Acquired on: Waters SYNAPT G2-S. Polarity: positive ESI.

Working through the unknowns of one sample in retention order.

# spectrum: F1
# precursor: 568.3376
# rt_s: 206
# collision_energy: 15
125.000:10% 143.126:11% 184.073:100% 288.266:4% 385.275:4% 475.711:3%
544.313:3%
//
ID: Ion C30H51NO7P+, likely [M+H]+ of C30H50NO7P; structure open. Likely class: Glycerophospholipids.

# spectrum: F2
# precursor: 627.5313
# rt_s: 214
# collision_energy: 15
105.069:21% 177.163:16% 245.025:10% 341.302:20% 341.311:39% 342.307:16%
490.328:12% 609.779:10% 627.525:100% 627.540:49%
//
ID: Small ions: 105.069 C8H9+.

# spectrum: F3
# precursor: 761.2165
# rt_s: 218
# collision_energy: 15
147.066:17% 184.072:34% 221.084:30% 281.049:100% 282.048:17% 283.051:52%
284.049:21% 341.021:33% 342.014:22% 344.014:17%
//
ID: Reads as siloxane background ion.

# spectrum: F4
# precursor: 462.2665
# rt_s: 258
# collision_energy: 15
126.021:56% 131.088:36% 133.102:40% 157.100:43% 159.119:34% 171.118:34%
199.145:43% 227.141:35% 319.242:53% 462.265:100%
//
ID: Tentative composition C26H40NO4S+. A better scan would help confirm this.

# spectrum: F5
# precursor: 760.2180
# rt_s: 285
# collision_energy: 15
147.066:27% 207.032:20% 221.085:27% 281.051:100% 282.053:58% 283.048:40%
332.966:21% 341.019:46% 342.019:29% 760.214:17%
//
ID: Reads as siloxane background ion.

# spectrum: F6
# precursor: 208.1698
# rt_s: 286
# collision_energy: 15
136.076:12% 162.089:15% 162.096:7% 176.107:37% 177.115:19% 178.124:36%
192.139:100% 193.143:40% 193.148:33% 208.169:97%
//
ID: Main product ions: 192.139 C12H18NO+, 136.076 C8H10NO+. Tentative composition C13H22NO+.

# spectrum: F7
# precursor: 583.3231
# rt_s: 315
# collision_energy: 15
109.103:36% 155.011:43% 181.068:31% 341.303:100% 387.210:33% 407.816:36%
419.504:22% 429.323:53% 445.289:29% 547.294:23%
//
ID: Tentative composition C27H52O11P+. Some main peaks are unassigned, so the spectrum may be mixed.

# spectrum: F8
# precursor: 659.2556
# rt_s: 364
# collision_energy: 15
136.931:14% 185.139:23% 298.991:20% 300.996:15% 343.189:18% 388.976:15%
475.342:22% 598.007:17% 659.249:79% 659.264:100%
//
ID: Tentative composition C29H49KO12P+. This ion alone may not settle the call.

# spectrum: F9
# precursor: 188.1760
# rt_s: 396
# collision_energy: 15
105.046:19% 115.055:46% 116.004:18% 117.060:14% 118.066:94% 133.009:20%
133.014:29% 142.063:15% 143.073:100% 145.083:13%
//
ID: Tentative composition C9H22N3O+. This ion alone may not settle the call. Some main peaks are unassigned, so the spectrum may be mixed. The spectrum may be mixed.

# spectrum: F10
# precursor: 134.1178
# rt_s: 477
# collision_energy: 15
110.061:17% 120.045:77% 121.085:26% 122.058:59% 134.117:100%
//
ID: Tentative composition C6H16NO2+. A better scan would help confirm this. Some main peaks are unassigned, so the spectrum may be mixed.

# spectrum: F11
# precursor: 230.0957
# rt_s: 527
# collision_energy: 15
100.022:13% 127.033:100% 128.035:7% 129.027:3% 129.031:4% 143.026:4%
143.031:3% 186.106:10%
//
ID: Tentative composition C9H16N3O2S+. The call may need more than this one scan.

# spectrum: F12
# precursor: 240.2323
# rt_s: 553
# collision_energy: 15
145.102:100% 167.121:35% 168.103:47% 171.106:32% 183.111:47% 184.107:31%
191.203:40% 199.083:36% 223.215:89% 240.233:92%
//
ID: Unknown. The spectrum may be mixed.

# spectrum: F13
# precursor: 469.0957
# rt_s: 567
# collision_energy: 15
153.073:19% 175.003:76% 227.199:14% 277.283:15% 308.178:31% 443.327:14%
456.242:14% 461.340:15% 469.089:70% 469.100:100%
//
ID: Reads as inorganic or metal-containing ion. A better scan would help confirm this.

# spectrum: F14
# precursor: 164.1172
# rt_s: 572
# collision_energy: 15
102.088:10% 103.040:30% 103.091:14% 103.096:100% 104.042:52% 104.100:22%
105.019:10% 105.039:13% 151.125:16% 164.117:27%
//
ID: Unassigned.

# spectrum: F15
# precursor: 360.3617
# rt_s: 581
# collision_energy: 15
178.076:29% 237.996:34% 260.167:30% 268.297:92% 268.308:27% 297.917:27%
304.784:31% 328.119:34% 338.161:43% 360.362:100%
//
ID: Tentative composition C25H46N+. Some main peaks are unassigned, so the spectrum may be mixed.

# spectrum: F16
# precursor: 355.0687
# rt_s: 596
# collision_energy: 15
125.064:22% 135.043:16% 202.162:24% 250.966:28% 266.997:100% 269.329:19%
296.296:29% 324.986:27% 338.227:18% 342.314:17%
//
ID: Unassigned.

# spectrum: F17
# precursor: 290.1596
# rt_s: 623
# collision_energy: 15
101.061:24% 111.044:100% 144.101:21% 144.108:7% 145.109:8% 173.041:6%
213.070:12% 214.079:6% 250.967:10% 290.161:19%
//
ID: Peaks explained: 144.101 C7H14NO2+, 111.044 C6H7O2+, 101.061 C5H9O2+. Tentative composition C13H24NO6+.

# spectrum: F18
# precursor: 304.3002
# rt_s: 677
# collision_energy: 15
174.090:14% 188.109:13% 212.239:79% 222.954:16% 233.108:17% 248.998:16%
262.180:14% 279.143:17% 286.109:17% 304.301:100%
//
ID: Tentative composition C21H38N+. A better scan would help confirm this. Some main peaks are unassigned, so the spectrum may be mixed.

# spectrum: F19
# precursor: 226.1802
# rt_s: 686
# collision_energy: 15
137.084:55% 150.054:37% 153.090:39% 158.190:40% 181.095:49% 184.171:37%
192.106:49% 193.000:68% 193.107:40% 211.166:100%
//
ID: Tentative composition C13H24NO2+. A better scan would help confirm this. Some main peaks are unassigned, so the spectrum may be mixed.

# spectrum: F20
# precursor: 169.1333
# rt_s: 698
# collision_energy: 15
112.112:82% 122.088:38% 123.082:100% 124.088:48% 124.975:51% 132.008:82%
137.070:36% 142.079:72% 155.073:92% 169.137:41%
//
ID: Tentative composition C9H17N2O+. A better scan would help confirm this. Some main peaks are unassigned, so the spectrum may be mixed.

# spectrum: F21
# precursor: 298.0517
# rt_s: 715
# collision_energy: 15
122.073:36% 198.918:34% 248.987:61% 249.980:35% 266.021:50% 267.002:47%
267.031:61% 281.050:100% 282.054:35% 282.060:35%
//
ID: Unassigned.

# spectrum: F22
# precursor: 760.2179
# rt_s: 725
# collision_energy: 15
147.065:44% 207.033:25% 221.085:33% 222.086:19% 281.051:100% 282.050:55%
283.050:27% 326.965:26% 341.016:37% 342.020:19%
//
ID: Reads as siloxane background ion.

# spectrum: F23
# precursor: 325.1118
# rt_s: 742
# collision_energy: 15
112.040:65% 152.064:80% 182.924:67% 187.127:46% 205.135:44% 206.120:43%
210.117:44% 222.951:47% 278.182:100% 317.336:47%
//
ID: Small ions: 112.040 C5H6NO2+.

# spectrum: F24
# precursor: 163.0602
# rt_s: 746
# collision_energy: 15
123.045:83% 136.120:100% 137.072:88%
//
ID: Tentative composition C6H11O5+. A better scan would help confirm this. Some main peaks are unassigned, so the spectrum may be mixed.

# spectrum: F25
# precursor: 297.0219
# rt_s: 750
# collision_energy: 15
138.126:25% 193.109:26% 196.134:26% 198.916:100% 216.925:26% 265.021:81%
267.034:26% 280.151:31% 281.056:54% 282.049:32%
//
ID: Unknown.

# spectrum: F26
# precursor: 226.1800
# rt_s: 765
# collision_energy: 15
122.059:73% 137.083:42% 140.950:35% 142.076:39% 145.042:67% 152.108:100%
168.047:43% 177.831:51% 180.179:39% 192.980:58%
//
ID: Tentative composition C13H24NO2+. Some main peaks are unassigned, so the spectrum may be mixed.

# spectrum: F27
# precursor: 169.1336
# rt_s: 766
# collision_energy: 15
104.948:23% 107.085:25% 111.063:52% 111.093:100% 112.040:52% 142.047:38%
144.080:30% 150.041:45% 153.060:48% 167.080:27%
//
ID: Small ions: 111.093 C6H11N2+.

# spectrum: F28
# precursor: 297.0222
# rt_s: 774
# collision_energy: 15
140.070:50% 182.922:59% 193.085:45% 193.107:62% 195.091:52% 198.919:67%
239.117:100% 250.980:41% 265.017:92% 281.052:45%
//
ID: Not annotated. The spectrum may be mixed.

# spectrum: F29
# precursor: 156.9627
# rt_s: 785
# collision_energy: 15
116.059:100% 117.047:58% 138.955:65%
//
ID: Tentative composition C2H5O4S2+. A better scan would help confirm this. Some main peaks are unassigned, so the spectrum may be mixed.

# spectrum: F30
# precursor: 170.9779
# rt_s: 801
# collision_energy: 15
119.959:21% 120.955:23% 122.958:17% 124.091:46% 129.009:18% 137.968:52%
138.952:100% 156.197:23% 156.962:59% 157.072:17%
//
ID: Reads as inorganic or metal-containing ion. A better scan would help confirm this. The spectrum may be mixed.

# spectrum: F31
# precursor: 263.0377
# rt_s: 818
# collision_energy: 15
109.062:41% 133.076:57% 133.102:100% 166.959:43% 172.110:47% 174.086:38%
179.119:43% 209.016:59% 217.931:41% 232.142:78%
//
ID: Unknown.

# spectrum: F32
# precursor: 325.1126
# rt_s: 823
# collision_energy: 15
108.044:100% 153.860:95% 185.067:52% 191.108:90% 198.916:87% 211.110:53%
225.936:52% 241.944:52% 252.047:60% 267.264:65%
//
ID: Not annotated.

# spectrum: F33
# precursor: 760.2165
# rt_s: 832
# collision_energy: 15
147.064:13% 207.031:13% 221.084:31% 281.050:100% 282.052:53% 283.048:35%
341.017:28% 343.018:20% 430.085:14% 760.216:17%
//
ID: Reads as siloxane background ion.

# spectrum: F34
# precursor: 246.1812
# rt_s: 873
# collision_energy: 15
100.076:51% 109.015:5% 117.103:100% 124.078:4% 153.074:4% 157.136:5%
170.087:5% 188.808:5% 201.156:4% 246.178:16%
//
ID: Tentative formulas, best first: C11H24N3O3+ (score 0.10, explains 44%). Small ions: 117.103 C5H13N2O+.
